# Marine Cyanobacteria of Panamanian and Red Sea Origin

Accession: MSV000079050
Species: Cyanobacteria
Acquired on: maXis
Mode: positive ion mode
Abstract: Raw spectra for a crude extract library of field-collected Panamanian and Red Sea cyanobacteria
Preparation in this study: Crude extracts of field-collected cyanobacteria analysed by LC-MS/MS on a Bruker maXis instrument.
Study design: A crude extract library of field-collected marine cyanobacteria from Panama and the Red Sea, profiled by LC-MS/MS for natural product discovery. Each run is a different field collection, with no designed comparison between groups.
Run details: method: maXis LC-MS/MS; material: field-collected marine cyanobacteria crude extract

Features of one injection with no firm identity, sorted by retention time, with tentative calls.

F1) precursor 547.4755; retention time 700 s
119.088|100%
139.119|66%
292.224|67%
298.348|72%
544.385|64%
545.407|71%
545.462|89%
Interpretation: Ion formula probably C35H63O4+. Another ion of the same compound would help confirm this. Much of the strong signal is not assigned to this ion.

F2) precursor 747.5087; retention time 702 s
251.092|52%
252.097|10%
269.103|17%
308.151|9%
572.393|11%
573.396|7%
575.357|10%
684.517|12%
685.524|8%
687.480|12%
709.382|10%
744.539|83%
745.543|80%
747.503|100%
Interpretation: Ion formula probably C41H72NaO10+.

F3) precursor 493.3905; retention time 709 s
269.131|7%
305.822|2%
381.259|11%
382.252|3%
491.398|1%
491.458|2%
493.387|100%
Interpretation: Likely formula C28H54O5 ([M+Na]+, ion C28H54NaO5+).

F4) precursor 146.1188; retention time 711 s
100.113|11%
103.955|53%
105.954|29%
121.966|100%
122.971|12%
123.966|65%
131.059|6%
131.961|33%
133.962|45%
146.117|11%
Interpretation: Reads as inorganic or metal-containing ion. (p = 0.80)

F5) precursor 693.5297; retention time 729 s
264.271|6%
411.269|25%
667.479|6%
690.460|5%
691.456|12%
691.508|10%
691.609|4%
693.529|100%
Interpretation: Ion formula probably C41H73O8+. Another ion of the same compound would help confirm this.

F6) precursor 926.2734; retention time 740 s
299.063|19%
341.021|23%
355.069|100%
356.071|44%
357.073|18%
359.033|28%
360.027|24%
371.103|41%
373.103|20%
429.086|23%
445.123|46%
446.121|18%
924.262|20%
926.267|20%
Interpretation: Reads as siloxane background ion. (p = 0.95)

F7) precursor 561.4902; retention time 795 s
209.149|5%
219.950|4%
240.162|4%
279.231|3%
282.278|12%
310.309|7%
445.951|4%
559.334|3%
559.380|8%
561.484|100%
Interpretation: Ion formula probably C34H66NaO4+. Another ion of the same compound would help confirm this.

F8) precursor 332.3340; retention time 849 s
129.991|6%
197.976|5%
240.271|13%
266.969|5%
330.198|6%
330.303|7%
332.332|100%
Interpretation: Tentatively Benzyl-dimethyl-tetradecylammonium, CCCCCCCCCCCCCC[N+](C)(C)Cc1ccccc1 or a related isomer (C23H42N, [M]+).

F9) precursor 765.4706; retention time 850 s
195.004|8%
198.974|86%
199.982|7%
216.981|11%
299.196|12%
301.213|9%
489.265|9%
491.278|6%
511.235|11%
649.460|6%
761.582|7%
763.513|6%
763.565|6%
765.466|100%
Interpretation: Ion formula probably C40H71NaO10P+.

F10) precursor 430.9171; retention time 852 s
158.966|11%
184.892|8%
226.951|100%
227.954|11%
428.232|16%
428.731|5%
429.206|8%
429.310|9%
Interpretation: Reads as inorganic or metal-containing ion. (p = 0.80)

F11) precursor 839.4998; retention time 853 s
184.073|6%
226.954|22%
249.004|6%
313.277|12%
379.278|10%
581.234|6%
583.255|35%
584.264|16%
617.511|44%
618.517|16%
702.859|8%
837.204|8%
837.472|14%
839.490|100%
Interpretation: Ion formula probably C47H77KO8P+. Another ion of the same compound would help confirm this. (p = 0.53).
Annotated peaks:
  839.490 precursor
  583.255 C31H45KO6P+
  313.277 C19H37O3+

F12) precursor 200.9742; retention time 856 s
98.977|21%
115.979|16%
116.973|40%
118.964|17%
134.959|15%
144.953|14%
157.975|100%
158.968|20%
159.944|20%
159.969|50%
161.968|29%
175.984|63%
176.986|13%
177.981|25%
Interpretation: Reads as inorganic or metal-containing ion. (p = 0.80)
